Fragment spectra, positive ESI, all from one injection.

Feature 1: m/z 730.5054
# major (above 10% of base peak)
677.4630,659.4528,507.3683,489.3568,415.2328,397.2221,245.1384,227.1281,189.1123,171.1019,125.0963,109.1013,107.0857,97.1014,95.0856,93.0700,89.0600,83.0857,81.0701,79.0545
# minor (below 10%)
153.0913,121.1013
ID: Small ions: 171.1019 C9H15O3+, 125.0963 C8H13O+, 121.1013 C9H13+, 109.1013 C8H13+, 107.0857 C8H11+, 97.1014 C7H13+, 95.0856 C7H11+, 93.0700 C7H9+, 89.0600 C4H9O2+, 83.0857 C6H11+, 81.0701 C6H9+, 79.0545 C6H7+. Formula candidates: C39H73NO9P+ 0.22. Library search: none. Eluted at 7.1 min.

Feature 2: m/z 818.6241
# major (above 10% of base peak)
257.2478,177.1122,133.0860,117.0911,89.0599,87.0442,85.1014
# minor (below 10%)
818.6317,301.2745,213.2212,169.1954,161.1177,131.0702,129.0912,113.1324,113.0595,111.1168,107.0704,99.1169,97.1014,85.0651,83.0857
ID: Ion C41H88NO14+, likely [M+NH4]+ of C41H84O14; structure open. Eluted at 7.1 min.
Chance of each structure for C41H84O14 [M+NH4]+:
- CCCCCCCCCCCCCCCOCCOCCOCCOCCOCCOCCOCCOCCOCCOCCOCCOCCOCCO: 50%
- something else: 50%
Annotated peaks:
- 83.0857: C6H11+
- 85.1014: C6H13+
- 87.0442: C4H7O2+
- 89.0599: C4H9O2+
- 97.1014: C7H13+
- 99.1169: C7H15+
- 111.1168: C8H15+
- 117.0911: C6H13O2+
- 133.0860: C6H13O3+
- 161.1177: C8H17O3+
- 177.1122: C8H17O4+
- 257.2478: C16H33O2+
- 301.2745: C18H37O3+

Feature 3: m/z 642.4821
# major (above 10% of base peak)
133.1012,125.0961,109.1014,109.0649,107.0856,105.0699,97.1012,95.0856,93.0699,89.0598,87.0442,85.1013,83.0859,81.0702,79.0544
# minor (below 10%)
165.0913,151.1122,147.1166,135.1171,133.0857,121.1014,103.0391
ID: Ion C32H68NO11+, likely [M+NH4]+ of C32H64O11; structure open. A better scan would help confirm this. Eluted at 7.1 min.
Annotated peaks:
- 79.0544: C6H7+
- 81.0702: C6H9+
- 83.0859: C6H11+
- 85.1013: C6H13+
- 87.0442: C4H7O2+
- 89.0598: C4H9O2+
- 93.0699: C7H9+
- 95.0856: C7H11+
- 97.1012: C7H13+
- 103.0391: C4H7O3+
- 105.0699: C8H9+
- 107.0856: C8H11+
- 109.0649: C7H9O+
- 109.1014: C8H13+
- 121.1014: C9H13+
- 125.0961: C8H13O+
- 133.0857: C6H13O3+
- 133.1012: C10H13+
- 135.1171: C10H15+
- 147.1166: C11H15+
- 151.1122: C10H15O+
- 165.0913: C10H13O2+

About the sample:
Species named by the depositors: Homo sapiens
Instrument: Q Exactive
Extract: ethanol
Material: surface swab
Setting: house
Project: Homechem LCMS data
Keywords: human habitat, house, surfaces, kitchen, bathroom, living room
